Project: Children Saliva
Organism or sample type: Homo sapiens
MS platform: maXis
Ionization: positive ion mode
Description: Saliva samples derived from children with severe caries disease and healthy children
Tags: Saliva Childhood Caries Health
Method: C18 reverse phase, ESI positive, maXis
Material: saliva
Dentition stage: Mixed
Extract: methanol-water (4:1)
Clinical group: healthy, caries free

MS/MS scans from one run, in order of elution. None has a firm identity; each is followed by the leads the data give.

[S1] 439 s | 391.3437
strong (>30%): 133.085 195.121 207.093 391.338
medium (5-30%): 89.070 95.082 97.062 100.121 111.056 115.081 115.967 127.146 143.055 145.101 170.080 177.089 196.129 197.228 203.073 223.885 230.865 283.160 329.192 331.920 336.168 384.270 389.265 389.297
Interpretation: Low-mass fragments fit 145.101 C11H13+, 111.056 C5H7N2O+. Formula: undetermined. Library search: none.

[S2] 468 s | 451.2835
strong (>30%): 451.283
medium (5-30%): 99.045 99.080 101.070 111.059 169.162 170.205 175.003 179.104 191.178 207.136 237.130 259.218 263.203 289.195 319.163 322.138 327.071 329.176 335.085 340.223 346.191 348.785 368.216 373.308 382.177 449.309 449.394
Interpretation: Low-mass fragments fit 101.070 C4H9N2O+, 99.045 C5H7O2+. Formula: undetermined. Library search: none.

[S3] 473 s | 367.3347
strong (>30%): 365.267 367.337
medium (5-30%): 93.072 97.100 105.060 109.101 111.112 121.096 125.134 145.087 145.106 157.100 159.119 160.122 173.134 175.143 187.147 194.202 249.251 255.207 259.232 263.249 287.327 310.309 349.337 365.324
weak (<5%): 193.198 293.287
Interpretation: Tentative composition C27H43+. This ion alone may not settle the call.

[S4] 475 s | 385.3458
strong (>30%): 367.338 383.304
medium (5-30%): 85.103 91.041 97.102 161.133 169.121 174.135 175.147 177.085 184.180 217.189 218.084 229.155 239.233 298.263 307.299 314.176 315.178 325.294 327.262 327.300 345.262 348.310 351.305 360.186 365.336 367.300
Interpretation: Losses from the precursor: C6H6 to 307.299. Low-mass fragments fit 161.133 C12H17+. Formula: undetermined. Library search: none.

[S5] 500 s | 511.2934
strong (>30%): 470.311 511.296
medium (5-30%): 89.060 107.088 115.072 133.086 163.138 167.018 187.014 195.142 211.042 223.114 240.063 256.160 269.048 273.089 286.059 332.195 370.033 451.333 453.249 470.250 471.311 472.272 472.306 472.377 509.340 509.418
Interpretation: Tentative composition C29H45NaO4P+. This ion alone may not settle the call.

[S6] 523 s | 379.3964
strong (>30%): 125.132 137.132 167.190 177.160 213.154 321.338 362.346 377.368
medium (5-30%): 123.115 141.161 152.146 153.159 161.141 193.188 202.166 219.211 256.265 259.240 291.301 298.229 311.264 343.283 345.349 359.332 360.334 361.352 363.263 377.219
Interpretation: Low-mass fragments fit 161.141 C6H17N4O+, 137.132 C10H17+, 125.132 C9H17+. Formula: undetermined. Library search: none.

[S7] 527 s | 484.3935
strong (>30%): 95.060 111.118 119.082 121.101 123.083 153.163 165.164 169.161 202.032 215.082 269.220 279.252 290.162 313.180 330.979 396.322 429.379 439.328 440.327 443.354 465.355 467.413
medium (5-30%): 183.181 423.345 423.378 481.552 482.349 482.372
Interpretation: Low-mass fragments fit 165.164 C12H21+, 153.163 C11H21+, 121.101 C9H13+, 95.060 C5H7N2+. Formula: undetermined. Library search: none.

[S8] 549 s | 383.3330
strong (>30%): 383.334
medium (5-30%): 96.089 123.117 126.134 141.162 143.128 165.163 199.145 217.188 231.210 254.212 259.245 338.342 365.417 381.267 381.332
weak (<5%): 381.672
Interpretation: Low-mass fragments fit 165.163 C12H21+, 123.117 C9H15+. Formula: undetermined. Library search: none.

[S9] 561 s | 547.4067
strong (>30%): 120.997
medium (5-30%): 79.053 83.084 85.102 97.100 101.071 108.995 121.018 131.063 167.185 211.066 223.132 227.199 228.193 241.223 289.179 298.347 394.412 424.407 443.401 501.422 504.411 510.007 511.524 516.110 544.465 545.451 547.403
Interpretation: Tentative composition C30H59O6S+. This scan alone may not settle the call.

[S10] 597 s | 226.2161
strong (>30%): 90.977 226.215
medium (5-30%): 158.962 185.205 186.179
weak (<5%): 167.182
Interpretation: Tentative composition C14H28NO+. This scan alone may not settle the call. Some main peaks are unassigned, so the spectrum may be mixed.

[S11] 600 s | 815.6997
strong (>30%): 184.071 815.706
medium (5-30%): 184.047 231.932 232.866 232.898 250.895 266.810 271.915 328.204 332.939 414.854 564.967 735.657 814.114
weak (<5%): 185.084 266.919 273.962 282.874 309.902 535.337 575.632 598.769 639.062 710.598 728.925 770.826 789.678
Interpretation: The ion is C47H96N2O6P+.
